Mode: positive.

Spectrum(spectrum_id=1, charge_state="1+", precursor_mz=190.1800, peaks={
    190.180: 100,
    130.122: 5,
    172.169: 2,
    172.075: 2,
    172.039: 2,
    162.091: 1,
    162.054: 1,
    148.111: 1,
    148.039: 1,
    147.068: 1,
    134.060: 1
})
Ion formula probably C10H24NO2+. Retention 92 s.

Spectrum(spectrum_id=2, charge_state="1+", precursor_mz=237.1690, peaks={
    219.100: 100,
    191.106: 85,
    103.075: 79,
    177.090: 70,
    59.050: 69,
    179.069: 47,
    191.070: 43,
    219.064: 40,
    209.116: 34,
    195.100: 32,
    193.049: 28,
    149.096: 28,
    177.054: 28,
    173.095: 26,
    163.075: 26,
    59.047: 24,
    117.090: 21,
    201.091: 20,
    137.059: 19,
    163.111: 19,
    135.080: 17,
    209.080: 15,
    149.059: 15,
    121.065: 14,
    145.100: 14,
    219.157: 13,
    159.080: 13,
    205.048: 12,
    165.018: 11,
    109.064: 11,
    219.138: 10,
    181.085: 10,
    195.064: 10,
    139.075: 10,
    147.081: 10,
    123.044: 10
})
Likely formula C11H24O5 ([M+H]+, ion C11H25O5+). Retention 210 s.

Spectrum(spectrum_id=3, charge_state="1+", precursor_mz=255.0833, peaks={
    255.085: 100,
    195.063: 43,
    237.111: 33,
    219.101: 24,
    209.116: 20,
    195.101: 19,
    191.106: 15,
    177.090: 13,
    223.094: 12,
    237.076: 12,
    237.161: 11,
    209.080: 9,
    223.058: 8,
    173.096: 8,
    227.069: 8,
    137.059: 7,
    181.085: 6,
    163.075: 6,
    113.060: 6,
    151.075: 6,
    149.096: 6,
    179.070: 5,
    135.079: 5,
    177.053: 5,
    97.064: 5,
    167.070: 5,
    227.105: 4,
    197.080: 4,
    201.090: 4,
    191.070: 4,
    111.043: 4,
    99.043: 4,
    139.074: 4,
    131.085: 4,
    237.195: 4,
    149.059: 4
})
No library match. No confident formula. Neutral losses: CH4O to 223.058, C2H4O2 to 195.063. Small ions: 131.085 C10H11+, 113.060 C6H9O2+, 111.043 C6H7O2+, 99.043 C5H7O2+, 97.064 C6H9O+. Retention 216 s.

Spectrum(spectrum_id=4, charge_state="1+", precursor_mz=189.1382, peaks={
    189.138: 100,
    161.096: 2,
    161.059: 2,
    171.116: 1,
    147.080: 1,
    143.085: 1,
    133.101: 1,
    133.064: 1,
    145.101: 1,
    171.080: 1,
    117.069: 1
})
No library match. No confident formula. Small ions: 145.101 C11H13+, 143.085 C11H11+, 133.101 C10H13+, 117.069 C9H9+. Retention 223 s.

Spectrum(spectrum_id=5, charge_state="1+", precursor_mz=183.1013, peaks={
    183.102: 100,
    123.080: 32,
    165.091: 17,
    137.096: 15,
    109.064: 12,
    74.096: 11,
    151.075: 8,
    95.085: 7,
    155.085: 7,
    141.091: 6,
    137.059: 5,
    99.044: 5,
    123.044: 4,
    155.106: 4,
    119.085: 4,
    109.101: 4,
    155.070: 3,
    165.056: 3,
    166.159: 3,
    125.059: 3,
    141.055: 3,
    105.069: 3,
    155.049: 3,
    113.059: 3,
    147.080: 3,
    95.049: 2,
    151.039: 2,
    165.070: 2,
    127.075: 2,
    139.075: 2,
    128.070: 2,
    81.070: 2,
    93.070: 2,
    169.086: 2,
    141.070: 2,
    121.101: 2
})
Likely formula C10H14O3 ([M+H]+, ion C10H15O3+). Retention 268 s.
Assigned peaks: 81.070 C6H9+ | 93.070 C7H9+ loss of C3H6O3 | 95.049 C6H7O+ loss of C4H8O2 | 95.085 C7H11+ loss of C3H4O3 | 99.044 C5H7O2+ loss of C5H8O | 105.069 C8H9+ loss of C2H6O3 | 109.064 C7H9O+ loss of C3H6O2 | 109.101 C8H13+ loss of C2H2O3 | 113.059 C6H9O2+ loss of C4H6O | 119.085 C9H11+ loss of CH2O2 + H2O | 121.101 C9H13+ loss of CH2O3 | 123.044 C7H7O2+ loss of C3H8O | 123.080 C8H11O+ loss of C2H4O2 | 125.059 C7H9O2+ loss of C3H6O | 127.075 C7H11O2+ loss of C3H4O | 137.059 C8H9O2+ loss of C2H6O | 137.096 C9H13O+ loss of CH2O2 | 139.075 C8H11O2+ loss of C2H4O | 141.055 C7H9O3+ loss of C3H6 | 141.091 C8H13O2+ loss of C2H2O | 147.080 C10H11O+ loss of 2 H2O | 151.075 C9H11O2+ loss of CH4O | 155.070 C8H11O3+ loss of C2H4 | 155.106 C9H15O2+ loss of CO | 165.091 C10H13O2+ loss of H2O | 169.086 C9H13O3+ loss of CH2 | 183.102 C10H15O3+ precursor

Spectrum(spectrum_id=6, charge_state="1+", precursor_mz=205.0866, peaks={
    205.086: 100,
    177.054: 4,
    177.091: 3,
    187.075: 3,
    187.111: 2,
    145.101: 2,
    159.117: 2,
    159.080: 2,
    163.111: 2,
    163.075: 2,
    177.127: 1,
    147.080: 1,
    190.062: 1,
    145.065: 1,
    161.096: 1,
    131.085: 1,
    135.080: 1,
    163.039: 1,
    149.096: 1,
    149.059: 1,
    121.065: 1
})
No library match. No confident formula. Neutral losses: H2O to 187.075, CO to 177.091, C2H4 to 177.054, CH2O2 to 159.080. Small ions: 149.096 C10H13O+, 145.101 C11H13+, 135.080 C9H11O+, 131.085 C10H11+, 121.065 C8H9O+. Retention 269 s.

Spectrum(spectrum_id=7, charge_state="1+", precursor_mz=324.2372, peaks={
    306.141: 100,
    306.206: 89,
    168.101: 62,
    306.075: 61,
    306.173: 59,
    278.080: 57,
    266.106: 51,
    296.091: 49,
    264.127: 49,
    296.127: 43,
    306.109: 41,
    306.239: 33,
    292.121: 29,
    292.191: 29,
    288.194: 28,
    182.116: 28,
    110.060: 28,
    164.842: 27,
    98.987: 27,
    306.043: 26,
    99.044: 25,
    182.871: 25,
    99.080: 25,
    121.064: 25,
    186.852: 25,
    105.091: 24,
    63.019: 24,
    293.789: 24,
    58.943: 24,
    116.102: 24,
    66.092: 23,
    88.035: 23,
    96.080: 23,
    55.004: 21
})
Ion formula probably C15H34NO6+. This spectrum alone may not be enough to confirm it. Retention 303 s.

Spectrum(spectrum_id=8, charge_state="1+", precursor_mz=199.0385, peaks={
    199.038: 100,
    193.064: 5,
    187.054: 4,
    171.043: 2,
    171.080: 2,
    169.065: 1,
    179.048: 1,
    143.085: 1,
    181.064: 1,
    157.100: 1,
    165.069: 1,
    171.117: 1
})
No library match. No confident formula. Neutral losses: CO to 171.043. Retention 304 s.

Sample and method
Source given for the study: environmental samples
Mass spectrometer: LTQ Orbitrap Elite
Run details: site: Imperial Beach; setting: coastal air; method: LC-MS/MS positive mode, LTQ Orbitrap Elite; material: aerosol; latitude and longitude as deposited: 32.58 N, 117.13 W
Dataset: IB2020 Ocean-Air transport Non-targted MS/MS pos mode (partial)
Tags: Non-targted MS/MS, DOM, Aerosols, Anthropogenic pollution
